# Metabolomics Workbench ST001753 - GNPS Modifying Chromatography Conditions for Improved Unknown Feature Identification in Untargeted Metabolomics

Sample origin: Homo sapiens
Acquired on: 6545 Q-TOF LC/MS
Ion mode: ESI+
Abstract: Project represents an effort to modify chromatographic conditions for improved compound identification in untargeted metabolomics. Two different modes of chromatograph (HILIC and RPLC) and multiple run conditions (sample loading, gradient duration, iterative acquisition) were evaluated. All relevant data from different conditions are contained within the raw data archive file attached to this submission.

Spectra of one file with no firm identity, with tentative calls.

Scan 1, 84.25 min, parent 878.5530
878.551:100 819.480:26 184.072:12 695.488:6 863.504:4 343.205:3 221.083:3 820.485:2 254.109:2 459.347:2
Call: Ion C46H82NNaO11P+, likely [M+Na]+ of C46H82NO11P; structure open. Likely class: Glycerophospholipids. Estimated probability 0.74.
Assigned peaks: 878.551 = precursor; 819.480 = C43H73NaO11P+ loss of C3H9N
Ranked candidates for C46H82NO11P [M+Na]+: CCC=CCC(O)C=CC1C2CC(OO2)C1CC=CCCCC(=O)OC(COC(=O)CCCCCCCCCCCCCCCCC)COP(=O)([O-])OCC[N+](C)(C)C: 0.07; CCCCCCCCC=CCCCCCCCC(=O)OCC(COP(=O)([O-])OCC[N+](C)(C)C)OC(=O)CCCC=CCC1C2CC(OO2)C1C=CC(O)CCCCC: 0.05; not listed: 0.88

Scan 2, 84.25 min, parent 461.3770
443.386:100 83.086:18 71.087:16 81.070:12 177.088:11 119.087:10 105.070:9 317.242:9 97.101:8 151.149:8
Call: Low-mass fragments fit 151.149 C11H19+, 119.087 C9H11+, 105.070 C8H9+, 97.101 C7H13+, 83.086 C6H11+, 81.070 C6H9+.

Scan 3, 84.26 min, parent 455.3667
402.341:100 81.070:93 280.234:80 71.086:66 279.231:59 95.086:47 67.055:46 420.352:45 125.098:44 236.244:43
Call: Low-mass fragments fit 95.086 C7H11+, 81.070 C6H9+, 71.086 C5H11+, 67.055 C5H7+.
